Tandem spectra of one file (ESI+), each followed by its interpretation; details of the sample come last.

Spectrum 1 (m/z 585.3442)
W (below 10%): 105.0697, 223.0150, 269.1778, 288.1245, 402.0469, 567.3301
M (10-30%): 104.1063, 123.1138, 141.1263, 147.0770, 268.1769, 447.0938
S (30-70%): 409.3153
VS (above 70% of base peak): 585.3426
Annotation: Losses from the precursor: C6H8O6 to 409.3153. Small ions: 105.0697 C8H9+, 104.1063 C5H14NO+. Formula: undetermined. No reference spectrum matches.

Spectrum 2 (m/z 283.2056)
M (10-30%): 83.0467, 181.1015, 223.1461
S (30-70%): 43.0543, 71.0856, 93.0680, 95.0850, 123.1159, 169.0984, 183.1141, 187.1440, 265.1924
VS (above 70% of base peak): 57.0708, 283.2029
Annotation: Small ions: 123.1159 C9H15+, 95.0850 C7H11+, 71.0856 C5H11+, 43.0543 C3H7+. Formula: undetermined. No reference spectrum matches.

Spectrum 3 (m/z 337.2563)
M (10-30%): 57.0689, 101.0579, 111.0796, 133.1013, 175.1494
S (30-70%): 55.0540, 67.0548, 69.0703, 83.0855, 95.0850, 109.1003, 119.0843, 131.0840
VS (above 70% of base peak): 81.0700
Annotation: Ranked ion formulas (unconfirmed): C17H37O6+ (score 0.63, explains 62%). The first would be C17H36O6 as [M+H]+. Under C17H37O6+: main product ions: 133.1013 C10H13+, 111.0796 C7H11O+, 109.1003 C8H13+, 95.0850 C7H11+, 83.0855 C6H11+, 81.0700 C6H9+, 69.0703 C5H9+, 67.0548 C5H7+, 57.0689 C4H9+, 55.0540 C4H7+. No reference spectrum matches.

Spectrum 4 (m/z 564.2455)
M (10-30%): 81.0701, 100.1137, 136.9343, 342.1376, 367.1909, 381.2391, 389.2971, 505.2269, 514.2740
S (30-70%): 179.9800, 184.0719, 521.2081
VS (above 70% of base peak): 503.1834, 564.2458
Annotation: Small ions: 81.0701 C6H9+. Formula: undetermined. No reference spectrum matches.

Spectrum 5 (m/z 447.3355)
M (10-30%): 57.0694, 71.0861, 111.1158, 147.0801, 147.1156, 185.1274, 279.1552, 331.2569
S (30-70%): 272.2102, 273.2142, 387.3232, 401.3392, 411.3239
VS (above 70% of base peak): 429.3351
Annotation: Small ions: 71.0861 C5H11+, 57.0694 C4H9+. Formula: undetermined. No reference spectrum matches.

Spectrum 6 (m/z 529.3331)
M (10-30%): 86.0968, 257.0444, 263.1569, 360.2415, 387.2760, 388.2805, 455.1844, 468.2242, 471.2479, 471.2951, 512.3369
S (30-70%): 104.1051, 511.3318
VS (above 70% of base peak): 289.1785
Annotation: Small ions: 86.0968 C5H12N+. Formula: undetermined. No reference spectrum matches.

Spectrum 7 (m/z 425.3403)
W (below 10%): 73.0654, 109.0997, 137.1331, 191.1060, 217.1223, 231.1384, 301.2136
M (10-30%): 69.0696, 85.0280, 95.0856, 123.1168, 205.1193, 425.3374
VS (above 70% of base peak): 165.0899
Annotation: Tentatively alpha-Tocotrienol, CC(C)=CCCC(C)=CCCC(C)=CCCC1(C)CCc2c(C)c(O)c(C)c(C)c2O1 (C29H44O2, [M+H]+). Likely class: Prenol lipids.
Candidates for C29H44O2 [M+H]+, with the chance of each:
  alpha-Tocotrienol, CC(C)=CCCC(C)=CCCC(C)=CCCC1(C)CCc2c(C)c(O)c(C)c(C)c2O1: 62%
  C=CC(=C(C)CCC=C(C)CCCC(C)C)C1(C)CCc2c(C)c(O)c(C)c(C)c2O1: 3%
  other: 35%
Assigned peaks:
  69.0696 C5H9+
  73.0654 C4H9O+
  85.0280 C4H5O2+
  95.0856 C7H11+
  123.1168 C9H15+
  137.1331 C10H17+
  165.0899 C10H13O2+
  191.1060 C12H15O2+
  217.1223 C14H17O2+
  231.1384 C15H19O2+ loss of C14H26
  425.3374 precursor

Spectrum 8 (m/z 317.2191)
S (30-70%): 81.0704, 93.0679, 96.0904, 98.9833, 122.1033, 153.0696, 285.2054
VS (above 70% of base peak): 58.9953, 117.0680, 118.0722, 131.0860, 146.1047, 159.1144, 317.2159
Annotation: The ion at 159.1144 would be the monomer if this is a proton-bound dimer. Small ions: 81.0704 C6H9+. Formula: undetermined. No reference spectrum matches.

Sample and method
Organism or sample type: Homo sapiens
Instrument: 6545 Q-TOF LC/MS
Data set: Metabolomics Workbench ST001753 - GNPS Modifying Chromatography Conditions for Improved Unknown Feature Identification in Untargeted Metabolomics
